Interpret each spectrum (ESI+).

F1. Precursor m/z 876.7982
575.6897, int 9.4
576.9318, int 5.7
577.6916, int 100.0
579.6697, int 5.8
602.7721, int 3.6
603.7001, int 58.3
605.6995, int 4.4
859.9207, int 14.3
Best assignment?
Ion formula C55H106NO6+; adduct and structure open. A better scan would help confirm this. Retention 4738 s.

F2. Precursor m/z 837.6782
146.9817, int 32.5 <C2H5NaO4P+>
184.0731, int 18.9
614.6234, int 7.8
654.6141, int 100.0
778.6061, int 5.0 <C44H86NNaO6P+ (C3H9N lost)>
Annotation?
Likely the lipid SM 42:1;O2 (C47H95N2O6P, [M+Na]+). Retention 4839 s.

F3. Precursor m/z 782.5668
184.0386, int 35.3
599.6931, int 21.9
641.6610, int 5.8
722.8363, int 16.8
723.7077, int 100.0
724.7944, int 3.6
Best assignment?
Ion formula probably C44H81NO8P+. Some main peaks are unassigned, so the spectrum may be mixed. Retention 4787 s.

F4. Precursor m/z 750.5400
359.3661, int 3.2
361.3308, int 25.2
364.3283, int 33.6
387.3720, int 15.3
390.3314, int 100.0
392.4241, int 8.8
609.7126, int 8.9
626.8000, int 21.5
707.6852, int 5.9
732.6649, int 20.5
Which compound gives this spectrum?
Ion formula C43H77NO7P+; adduct and structure open. A better scan would help confirm this. Retention 4775 s.

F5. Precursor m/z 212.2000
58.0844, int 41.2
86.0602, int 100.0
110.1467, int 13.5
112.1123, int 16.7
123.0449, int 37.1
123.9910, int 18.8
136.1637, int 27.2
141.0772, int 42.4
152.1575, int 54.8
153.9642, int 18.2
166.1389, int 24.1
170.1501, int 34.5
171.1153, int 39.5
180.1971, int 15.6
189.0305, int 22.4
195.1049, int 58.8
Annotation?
C13H26NO+; most likely C13H25NO as [M+H]+. No structure assigned. Some main peaks are unassigned, so the spectrum may be mixed. Retention 4823 s.

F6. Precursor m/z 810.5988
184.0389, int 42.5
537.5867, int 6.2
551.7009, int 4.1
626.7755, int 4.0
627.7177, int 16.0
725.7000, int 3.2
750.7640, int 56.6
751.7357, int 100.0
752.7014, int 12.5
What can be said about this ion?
Ion formula probably C46H85NO8P+. Some main peaks are unassigned, so the spectrum may be mixed. Retention 4750 s.

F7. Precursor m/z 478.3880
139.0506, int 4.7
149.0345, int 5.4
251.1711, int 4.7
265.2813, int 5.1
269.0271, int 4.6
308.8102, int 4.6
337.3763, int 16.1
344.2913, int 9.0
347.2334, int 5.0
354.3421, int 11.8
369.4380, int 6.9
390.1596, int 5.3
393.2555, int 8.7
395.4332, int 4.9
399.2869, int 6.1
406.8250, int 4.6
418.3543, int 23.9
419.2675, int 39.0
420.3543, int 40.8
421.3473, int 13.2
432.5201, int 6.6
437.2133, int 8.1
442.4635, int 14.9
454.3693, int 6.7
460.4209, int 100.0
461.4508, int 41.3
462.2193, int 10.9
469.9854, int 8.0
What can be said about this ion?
Ion formula probably C29H52NO4+. Some main peaks are unassigned, so the spectrum may be mixed. Retention 4774 s.

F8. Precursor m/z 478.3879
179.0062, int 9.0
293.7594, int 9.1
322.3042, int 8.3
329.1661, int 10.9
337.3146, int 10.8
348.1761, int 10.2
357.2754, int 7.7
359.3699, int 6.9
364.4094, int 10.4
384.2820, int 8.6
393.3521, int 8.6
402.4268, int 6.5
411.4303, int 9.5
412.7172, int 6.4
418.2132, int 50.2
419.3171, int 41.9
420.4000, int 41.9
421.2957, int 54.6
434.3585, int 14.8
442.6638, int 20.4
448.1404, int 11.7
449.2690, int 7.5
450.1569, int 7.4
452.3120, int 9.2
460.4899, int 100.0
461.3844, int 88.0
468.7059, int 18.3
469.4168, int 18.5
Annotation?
Ion formula probably C29H52NO4+. Some main peaks are unassigned, so the spectrum may be mixed. Retention 4836 s.

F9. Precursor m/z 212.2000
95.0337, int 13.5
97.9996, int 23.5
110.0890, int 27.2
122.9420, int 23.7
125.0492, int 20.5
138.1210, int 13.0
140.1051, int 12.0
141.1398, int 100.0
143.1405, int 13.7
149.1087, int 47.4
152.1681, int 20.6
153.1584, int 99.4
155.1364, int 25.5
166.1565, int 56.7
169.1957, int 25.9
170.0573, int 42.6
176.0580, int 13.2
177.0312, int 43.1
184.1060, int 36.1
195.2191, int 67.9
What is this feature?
Ion formula probably C13H26NO+. A better scan would help confirm this. Some main peaks are unassigned, so the spectrum may be mixed. Retention 4761 s.

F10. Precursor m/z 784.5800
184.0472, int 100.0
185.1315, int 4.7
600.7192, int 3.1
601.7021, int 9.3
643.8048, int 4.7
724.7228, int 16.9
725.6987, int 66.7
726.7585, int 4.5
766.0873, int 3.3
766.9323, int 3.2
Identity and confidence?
Ion formula probably C44H83NO8P+. A better scan would help confirm this. Some main peaks are unassigned, so the spectrum may be mixed. Retention 4832 s.

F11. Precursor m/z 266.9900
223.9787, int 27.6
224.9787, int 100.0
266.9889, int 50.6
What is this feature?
Likely inorganic or metal-containing ion. Retention 4789 s.

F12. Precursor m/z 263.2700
132.1381, int 100.0 <C7H18NO+ (C7H17NO lost)>
138.0002, int 4.6
162.9954, int 5.3
205.0063, int 8.3
220.9750, int 12.5
222.9765, int 45.3
What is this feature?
Ion formula probably C14H35N2O2+. Retention 4750 s.

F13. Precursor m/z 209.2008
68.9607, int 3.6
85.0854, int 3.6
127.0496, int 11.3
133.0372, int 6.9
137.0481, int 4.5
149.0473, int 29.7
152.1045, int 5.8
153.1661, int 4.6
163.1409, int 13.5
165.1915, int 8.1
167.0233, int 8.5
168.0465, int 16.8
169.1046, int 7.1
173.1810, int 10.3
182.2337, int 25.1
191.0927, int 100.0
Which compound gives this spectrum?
Ion formula probably C13H25N2+. A better scan would help confirm this. Some main peaks are unassigned, so the spectrum may be mixed. Retention 4778 s.

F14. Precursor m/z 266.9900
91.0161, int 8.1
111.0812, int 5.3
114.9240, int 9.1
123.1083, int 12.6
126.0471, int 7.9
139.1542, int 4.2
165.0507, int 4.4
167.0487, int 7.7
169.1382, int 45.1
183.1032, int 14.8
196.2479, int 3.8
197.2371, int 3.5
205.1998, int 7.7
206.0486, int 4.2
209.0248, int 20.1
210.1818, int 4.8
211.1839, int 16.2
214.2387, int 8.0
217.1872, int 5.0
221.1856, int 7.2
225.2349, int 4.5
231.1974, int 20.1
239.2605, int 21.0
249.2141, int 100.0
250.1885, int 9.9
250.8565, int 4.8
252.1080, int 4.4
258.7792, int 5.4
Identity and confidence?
Likely inorganic or metal-containing ion. A better scan would help confirm this. Retention 4728 s.

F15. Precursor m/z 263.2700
132.1382, int 100.0 <C7H18NO+ (C7H17NO lost)>
138.0005, int 4.9
162.9958, int 4.4
205.0062, int 9.4
220.9750, int 13.1
222.9766, int 40.6
Annotation?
Ion formula probably C14H35N2O2+. Retention 4812 s.

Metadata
Species: Papio anubis
Instrument: LTQ Orbitrap Velos (Thermo Scientific)
Material: fetal cardiac tissue
Study: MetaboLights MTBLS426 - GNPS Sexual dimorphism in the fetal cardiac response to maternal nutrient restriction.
Tags: Papio anubis
